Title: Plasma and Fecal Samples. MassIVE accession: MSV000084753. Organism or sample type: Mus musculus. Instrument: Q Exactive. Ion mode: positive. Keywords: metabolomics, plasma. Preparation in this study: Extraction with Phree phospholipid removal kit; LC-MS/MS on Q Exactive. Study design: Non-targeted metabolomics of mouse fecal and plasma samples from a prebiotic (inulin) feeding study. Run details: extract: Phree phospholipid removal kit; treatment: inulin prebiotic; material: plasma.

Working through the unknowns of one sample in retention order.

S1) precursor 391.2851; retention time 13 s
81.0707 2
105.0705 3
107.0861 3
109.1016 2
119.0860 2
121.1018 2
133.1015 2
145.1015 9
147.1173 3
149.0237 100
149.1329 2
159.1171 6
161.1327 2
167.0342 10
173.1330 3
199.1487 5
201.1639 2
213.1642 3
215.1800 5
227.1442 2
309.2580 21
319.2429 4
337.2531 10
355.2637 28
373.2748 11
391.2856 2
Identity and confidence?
Likely 12-Ketolithocholic acid, CC(CCC(=O)O)C1CCC2C3CCC4CC(O)CCC4(C)C3CC(=O)C12C or a close isomer (C24H38O4, [M+H]+). Class: Steroids and steroid derivatives.
Assigned peaks: 145.1015: C11H13+ | 149.0237: C8H5O3+ | 159.1171: C12H15+ | 167.0342: C8H7O4+ | 199.1487: C15H19+ | 215.1800: C16H23+ | 337.2531: C24H33O+ | 355.2637: C24H35O2+ | 373.2748: C24H37O3+ | 391.2856: C24H39O4+ (precursor)
Possible structures for C24H38O4 [M+H]+ (probability): 12-Ketolithocholic acid, CC(CCC(=O)O)C1CCC2C3CCC4CC(O)CCC4(C)C3CC(=O)C12C 0.20 | 3beta-Hydroxy-11-oxo-5beta-cholan-24-oic Acid, CC(CCC(=O)O)C1CCC2C3CCC4CC(O)CCC4(C)C3C(=O)CC12C 0.12 | 3alpha,7beta-Dihydroxy-5beta-chol-22-en-24-oic Acid, CC(C=CC(=O)O)C1CCC2C3C(O)CC4CC(O)CCC4(C)C3CCC12C 0.06 | 7beta-Hydroxy-12-oxo-5beta-cholan-24-oic Acid, CC(CCC(=O)O)C1CCC2C3C(O)CC4CCCCC4(C)C3CC(=O)C12C 0.05 | other 0.57

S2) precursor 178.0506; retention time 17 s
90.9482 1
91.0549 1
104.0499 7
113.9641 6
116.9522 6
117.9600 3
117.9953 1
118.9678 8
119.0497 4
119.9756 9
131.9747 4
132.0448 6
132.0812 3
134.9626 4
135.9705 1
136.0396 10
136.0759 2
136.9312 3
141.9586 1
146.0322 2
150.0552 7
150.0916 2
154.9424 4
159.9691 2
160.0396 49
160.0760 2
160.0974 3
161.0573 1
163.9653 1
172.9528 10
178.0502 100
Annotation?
Ion formula probably C9H8NO3+. This spectrum alone may not be enough to confirm it.
Assigned peaks: 104.0499: C7H6N+ | 119.0497: C8H7O+ | 132.0448: C8H6NO+ | 136.0396: C7H6NO2+ | 150.0552: C8H8NO2+ | 160.0396: C9H6NO2+ | 178.0502: C9H8NO3+ (precursor)

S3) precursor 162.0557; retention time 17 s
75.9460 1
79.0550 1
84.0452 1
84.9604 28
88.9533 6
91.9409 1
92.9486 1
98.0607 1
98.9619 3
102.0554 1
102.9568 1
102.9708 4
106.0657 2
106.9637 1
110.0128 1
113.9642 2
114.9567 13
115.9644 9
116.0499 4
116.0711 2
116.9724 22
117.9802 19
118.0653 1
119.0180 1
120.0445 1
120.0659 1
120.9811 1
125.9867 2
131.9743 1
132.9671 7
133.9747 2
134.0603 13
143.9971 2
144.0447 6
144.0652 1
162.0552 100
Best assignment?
Ion formula probably C9H8NO2+.

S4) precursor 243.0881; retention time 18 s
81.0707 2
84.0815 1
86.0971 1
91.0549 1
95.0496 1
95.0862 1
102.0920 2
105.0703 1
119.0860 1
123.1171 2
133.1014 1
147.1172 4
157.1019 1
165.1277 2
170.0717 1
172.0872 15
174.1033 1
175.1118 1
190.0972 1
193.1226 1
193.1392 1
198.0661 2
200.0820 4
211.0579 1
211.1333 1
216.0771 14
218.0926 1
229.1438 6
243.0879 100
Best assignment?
[M+H]+ of C12H10N4O2, probably lumichrome, Cc1cc2nc3[nH]c(=O)[nH]c(=O)c3nc2cc1C. Class: Pteridines and derivatives.
Assigned peaks: 91.0549: C7H7+ | 105.0703: C8H9+ | 119.0860: C9H11+ | 170.0717: C10H8N3+ | 172.0872: C10H10N3+ | 198.0661: C11H8N3O+ | 200.0820: C11H10N3O+ | 216.0771: C11H10N3O2+ | 243.0879: C12H11N4O2+ (precursor)
Possible structures for C12H10N4O2 [M+H]+ (probability): lumichrome, Cc1cc2nc3[nH]c(=O)[nH]c(=O)c3nc2cc1C 0.73 | other 0.27

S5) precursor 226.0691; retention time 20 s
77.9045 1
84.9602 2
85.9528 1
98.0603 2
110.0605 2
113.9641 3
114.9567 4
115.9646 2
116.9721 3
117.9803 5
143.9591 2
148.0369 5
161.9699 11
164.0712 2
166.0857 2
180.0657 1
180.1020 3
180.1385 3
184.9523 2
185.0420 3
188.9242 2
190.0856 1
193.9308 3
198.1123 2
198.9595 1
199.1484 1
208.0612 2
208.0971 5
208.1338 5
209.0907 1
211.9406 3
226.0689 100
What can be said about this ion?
The ion is C8H13NNaO5+. This ion alone may not settle the call.

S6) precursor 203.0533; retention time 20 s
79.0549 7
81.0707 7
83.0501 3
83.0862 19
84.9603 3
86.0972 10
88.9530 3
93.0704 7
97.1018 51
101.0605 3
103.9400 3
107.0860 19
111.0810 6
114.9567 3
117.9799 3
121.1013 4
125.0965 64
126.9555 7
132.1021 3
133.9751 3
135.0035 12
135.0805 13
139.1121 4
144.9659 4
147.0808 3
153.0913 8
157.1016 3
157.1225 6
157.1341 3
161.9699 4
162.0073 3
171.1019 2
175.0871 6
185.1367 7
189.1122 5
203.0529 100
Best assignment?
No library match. No formula scored well. Small ions: 79.0549 C6H7+.

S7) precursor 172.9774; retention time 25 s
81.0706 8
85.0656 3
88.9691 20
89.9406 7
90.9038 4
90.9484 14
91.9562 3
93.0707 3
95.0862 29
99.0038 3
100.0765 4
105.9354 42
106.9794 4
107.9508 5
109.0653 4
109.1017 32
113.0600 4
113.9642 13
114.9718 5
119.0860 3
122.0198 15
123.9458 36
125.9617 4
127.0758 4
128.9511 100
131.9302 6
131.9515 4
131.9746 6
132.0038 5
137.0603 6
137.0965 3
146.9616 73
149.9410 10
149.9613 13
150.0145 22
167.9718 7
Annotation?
Reads as inorganic or metal-containing ion.

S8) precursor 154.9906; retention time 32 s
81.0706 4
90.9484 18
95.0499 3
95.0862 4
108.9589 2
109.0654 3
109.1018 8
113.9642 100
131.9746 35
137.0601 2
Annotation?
Likely iron adduct ion: FeC4H7N2O+.
